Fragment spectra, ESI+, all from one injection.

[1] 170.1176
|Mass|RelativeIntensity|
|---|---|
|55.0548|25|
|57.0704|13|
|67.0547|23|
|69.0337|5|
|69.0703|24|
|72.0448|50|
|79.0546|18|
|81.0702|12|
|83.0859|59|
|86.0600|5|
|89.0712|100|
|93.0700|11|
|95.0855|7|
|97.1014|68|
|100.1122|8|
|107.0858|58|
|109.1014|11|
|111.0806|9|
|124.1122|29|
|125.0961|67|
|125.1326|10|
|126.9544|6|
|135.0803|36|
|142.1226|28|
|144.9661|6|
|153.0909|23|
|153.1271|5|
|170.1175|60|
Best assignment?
Ion formula C9H16NO2+; adduct and structure open. (p = 1.00). Observed at 11.7 min.
Peak assignments: m/z 170.1175 precursor; m/z 153.0909 C9H13O2+; m/z 142.1226 C8H16NO+; m/z 135.0803 C9H11O+; m/z 125.0961 C8H13O+; m/z 124.1122 C8H14N+; m/z 111.0806 C7H11O+; m/z 109.1014 C8H13+; m/z 107.0858 C8H11+; m/z 100.1122 C6H14N+; m/z 97.1014 C7H13+; m/z 95.0855 C7H11+; m/z 93.0700 C7H9+; m/z 86.0600 C4H8NO+; m/z 83.0859 C6H11+; m/z 81.0702 C6H9+; m/z 79.0546 C6H7+; m/z 72.0448 C3H6NO+; m/z 69.0703 C5H9+; m/z 69.0337 C4H5O+; m/z 67.0547 C5H7+; m/z 57.0704 C4H9+; m/z 55.0548 C4H7+
Ranked candidates for C9H17NO3 [M+H-H2O]+: 9-amino-9-oxononanoic acid, NC(=O)CCCCCCCC(=O)O, p=0.10; something else, p=0.90

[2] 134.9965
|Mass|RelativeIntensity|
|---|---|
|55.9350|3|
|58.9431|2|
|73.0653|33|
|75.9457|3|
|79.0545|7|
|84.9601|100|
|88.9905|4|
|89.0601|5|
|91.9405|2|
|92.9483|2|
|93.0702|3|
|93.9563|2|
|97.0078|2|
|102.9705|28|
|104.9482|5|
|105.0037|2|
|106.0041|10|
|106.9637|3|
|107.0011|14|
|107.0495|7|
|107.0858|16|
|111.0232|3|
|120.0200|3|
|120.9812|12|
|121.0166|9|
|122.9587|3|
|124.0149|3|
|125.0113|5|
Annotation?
Reads as metal adduct ion. (p = 0.83). Observed at 11.7 min.

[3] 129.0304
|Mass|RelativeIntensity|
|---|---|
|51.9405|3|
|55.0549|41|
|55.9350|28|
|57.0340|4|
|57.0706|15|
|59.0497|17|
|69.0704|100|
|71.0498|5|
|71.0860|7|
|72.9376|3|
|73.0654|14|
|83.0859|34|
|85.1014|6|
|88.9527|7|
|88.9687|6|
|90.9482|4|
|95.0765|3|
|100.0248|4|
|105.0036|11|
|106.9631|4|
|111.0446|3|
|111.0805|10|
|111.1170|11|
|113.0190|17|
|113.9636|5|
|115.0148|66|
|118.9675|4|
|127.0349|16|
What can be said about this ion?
Unknown. Observed at 11.7 min.

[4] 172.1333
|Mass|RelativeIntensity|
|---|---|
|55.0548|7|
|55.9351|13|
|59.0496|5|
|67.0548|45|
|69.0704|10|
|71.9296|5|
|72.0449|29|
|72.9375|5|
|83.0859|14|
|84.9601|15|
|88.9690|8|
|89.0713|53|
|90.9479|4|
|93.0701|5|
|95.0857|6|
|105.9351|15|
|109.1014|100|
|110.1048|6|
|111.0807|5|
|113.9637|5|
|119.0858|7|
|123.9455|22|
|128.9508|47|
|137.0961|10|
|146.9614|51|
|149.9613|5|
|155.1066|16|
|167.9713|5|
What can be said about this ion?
Ion formula C9H18NO2+; adduct and structure open. Observed at 11.7 min.

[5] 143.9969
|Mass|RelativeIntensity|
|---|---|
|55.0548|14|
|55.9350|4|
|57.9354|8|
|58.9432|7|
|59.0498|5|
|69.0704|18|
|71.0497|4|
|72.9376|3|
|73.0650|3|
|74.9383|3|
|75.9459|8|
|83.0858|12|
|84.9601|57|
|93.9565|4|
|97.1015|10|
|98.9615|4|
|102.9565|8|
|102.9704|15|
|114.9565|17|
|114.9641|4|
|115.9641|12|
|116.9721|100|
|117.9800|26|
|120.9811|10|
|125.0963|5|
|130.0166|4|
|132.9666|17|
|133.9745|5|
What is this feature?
Reads as inorganic or metal-containing ion. (p = 0.80). Observed at 11.8 min.

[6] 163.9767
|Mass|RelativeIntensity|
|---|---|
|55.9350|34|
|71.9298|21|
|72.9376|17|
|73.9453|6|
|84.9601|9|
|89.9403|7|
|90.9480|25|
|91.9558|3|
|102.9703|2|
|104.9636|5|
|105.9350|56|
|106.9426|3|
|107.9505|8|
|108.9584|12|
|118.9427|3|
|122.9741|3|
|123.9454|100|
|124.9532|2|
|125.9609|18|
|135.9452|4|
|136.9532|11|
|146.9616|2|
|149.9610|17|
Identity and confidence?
Reads as inorganic or metal-containing ion. (p = 0.80). Observed at 11.8 min.

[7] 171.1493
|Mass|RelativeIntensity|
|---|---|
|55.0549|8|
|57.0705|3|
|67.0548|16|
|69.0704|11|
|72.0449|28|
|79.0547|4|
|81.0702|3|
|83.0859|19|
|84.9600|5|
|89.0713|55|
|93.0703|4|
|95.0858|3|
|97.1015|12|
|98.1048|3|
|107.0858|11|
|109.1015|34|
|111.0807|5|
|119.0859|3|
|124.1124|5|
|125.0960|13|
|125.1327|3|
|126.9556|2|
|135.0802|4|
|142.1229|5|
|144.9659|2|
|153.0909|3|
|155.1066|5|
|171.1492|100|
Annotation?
Ion C9H19N2O+, likely [M+H]+ of C9H18N2O; structure open. (p = 0.88). Observed at 11.8 min.
Peak assignments: m/z 171.1492 precursor; m/z 142.1229 C8H16NO+; m/z 125.0960 C8H13O+; m/z 124.1124 C8H14N+; m/z 111.0807 C7H11O+; m/z 109.1015 C8H13+; m/z 107.0858 C8H11+; m/z 97.1015 C7H13+; m/z 95.0858 C7H11+; m/z 93.0703 C7H9+; m/z 89.0713 C3H9N2O+; m/z 83.0859 C6H11+; m/z 81.0702 C6H9+; m/z 79.0547 C6H7+; m/z 72.0449 C3H6NO+; m/z 69.0704 C5H9+; m/z 67.0548 C5H7+; m/z 57.0705 C4H9+; m/z 55.0549 C4H7+

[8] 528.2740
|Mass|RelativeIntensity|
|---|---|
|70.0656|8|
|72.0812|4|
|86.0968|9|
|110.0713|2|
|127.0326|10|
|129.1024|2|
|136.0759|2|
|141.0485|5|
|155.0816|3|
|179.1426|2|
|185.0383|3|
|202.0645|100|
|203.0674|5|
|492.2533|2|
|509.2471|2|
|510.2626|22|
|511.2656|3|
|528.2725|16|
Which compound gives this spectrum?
Tentative formulas, best first: C25H42N3O7S+ 0.67. Top candidate: [M+H]+ of C25H41N3O7S. If C25H42N3O7S+: peaks explained: 510.2626 C25H40N3O6S+, 141.0485 C6H9N2S+, 127.0326 C5H7N2S+, 86.0968 C5H12N+, 70.0656 C4H8N+. Observed at 11.8 min.

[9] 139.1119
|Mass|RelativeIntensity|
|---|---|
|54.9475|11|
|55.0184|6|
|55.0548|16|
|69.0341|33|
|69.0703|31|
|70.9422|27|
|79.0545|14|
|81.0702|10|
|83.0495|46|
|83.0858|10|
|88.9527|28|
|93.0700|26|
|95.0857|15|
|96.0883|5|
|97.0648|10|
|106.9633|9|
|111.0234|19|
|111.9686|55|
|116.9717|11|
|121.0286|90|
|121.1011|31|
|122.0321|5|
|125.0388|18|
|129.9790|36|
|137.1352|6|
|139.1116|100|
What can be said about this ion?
Ion formula C9H15O+; adduct and structure open. Observed at 11.9 min.

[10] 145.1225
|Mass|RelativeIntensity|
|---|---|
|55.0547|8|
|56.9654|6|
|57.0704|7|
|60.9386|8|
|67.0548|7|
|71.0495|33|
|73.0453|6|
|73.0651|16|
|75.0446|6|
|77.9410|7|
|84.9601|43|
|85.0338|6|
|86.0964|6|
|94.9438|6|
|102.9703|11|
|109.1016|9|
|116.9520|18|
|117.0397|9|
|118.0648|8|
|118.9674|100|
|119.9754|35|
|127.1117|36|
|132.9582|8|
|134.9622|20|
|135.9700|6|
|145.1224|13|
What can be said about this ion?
Ion C8H17O2+, likely [M+H]+ of C8H16O2; structure open. Much of the strong signal is not assigned to this ion. Observed at 11.9 min.

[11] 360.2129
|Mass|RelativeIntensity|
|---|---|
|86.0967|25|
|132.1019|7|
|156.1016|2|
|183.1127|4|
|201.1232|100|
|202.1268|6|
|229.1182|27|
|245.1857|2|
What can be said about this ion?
Tentatively Asp-Leu-Ile, CCC(C)C(NC(=O)C(CC(C)C)NC(=O)C(N)CC(=O)O)C(=O)O or a related isomer (C16H29N3O6, [M+H]+). Class: Polypeptides. (p = 0.52). Observed at 11.9 min.
Peak assignments: m/z 229.1182 C10H17N2O4+; m/z 201.1232 C9H17N2O3+; m/z 183.1127 C9H15N2O2+; m/z 132.1019 C6H14NO2+; m/z 86.0967 C5H12N+
Ranked candidates for C16H29N3O6 [M+H]+: Asp-Ile-Ile, CCC(C)C(NC(=O)C(NC(=O)C(N)CC(=O)O)C(C)CC)C(=O)O, p=0.11; Asp-Leu-Ile, CCC(C)C(NC(=O)C(CC(C)C)NC(=O)C(N)CC(=O)O)C(=O)O, p=0.08; Asp-Leu-Leu, CC(C)CC(NC(=O)C(CC(C)C)NC(=O)C(N)CC(=O)O)C(=O)O, p=0.07; Asp-Ile-Leu, CCC(C)C(NC(=O)C(N)CC(=O)O)C(=O)NC(CC(C)C)C(=O)O, p=0.07; something else, p=0.67

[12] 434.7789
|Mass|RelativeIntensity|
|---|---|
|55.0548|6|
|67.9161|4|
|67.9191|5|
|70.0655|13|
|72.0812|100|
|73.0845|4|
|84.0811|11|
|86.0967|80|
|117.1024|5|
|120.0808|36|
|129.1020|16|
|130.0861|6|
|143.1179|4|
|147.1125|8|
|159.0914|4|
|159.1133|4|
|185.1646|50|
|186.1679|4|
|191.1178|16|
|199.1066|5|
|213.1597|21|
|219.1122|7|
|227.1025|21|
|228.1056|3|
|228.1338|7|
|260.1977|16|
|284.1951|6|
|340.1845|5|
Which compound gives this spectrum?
By mass alone: 147.1125 C6H15N2O2+, 130.0861 C6H12NO2+, 120.0808 C8H10N+, 117.1024 C5H13N2O+, 86.0967 C5H12N+, 84.0811 C5H10N+, 72.0812 C4H10N+, 70.0655 C4H8N+, 55.0548 C4H7+. Observed at 11.9 min.

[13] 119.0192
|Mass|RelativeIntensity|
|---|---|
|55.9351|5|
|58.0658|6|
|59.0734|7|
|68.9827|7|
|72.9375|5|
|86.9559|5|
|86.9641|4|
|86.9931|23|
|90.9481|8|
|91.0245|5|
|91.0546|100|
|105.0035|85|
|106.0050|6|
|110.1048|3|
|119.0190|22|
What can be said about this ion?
Reads as magnesium adduct ion (MgC2H7O4+). (p = 0.75). Observed at 11.9 min.

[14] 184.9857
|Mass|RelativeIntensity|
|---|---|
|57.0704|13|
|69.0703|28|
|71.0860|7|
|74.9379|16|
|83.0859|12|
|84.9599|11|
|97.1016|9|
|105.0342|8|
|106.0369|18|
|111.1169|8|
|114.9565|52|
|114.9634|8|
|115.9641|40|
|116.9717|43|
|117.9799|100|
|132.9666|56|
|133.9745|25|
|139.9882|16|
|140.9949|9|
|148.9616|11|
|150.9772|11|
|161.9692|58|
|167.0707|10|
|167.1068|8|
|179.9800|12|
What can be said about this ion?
Reads as inorganic or metal-containing ion. (p = 0.80). Observed at 12.1 min.

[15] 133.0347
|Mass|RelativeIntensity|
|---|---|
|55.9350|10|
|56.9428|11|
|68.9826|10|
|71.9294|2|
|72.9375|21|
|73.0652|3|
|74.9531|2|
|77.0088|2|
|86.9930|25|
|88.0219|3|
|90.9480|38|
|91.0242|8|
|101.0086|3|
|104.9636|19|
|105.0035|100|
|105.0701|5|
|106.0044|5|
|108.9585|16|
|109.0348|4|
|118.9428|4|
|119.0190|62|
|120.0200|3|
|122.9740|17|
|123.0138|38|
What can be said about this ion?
Reads as magnesium adduct ion (MgC3H9O4+). (p = 0.97). Observed at 12.1 min.

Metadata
Species: Pavona decussata
MS platform: ThermoTM Q-ExactiveTM mass spectrometer
Preparation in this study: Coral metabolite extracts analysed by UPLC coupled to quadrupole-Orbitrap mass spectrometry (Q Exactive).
Run details: material: coral
Dataset: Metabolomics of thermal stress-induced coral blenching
